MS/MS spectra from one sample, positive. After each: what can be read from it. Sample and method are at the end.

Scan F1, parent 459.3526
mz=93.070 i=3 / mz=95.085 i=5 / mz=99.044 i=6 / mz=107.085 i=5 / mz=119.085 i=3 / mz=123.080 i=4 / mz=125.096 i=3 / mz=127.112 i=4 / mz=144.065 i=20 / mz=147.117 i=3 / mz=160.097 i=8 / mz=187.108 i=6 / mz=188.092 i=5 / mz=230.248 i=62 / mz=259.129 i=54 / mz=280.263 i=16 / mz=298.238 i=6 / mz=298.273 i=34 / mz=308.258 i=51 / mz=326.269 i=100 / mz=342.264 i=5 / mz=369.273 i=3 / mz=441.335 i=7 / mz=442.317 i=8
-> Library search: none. No formula scored well. Fragments with one fitting formula: 160.097 C7H14NO3+, 144.065 C6H10NO3+, 99.044 C5H7O2+. Retention 310 s.

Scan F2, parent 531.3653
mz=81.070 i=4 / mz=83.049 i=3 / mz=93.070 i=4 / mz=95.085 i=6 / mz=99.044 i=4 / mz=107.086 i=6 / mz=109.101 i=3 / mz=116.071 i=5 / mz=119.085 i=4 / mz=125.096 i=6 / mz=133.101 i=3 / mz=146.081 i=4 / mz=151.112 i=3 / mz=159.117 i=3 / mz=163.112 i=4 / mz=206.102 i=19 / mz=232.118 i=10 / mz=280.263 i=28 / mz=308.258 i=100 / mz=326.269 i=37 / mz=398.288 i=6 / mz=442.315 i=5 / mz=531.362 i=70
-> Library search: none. Tentative formulas, best first: C27H51N2O8+ 0.27. Fragments with one fitting formula: 125.096 C8H13O+, 107.086 C8H11+, 95.085 C7H11+. Retention 310 s.

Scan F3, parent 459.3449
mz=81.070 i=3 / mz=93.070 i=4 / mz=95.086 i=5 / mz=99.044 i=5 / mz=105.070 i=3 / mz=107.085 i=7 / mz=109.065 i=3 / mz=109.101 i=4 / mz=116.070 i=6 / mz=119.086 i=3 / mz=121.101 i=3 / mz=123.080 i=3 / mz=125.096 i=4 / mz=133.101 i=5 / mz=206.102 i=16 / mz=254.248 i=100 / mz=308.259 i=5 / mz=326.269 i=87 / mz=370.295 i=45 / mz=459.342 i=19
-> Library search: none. No formula scored well. Fragments with one fitting formula: 116.070 C5H10NO2+, 107.085 C8H11+, 95.086 C7H11+. Retention 314 s.

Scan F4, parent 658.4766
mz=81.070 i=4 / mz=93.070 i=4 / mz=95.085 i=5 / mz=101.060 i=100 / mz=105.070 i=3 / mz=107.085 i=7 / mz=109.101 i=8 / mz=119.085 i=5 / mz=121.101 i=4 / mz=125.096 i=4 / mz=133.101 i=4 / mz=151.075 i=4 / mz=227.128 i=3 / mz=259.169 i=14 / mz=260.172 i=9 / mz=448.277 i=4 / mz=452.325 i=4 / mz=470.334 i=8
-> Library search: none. No formula scored well. Fragments with one fitting formula: 109.101 C8H13+, 107.085 C8H11+, 101.060 C5H9O2+, 95.085 C7H11+. Retention 344 s.

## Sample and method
Species named by the depositors: Homo sapiens
MS platform: Q Exactive
Study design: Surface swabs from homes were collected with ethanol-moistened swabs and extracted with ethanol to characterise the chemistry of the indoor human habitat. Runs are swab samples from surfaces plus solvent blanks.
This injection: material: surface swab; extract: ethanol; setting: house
Study: Homechem LCMS data
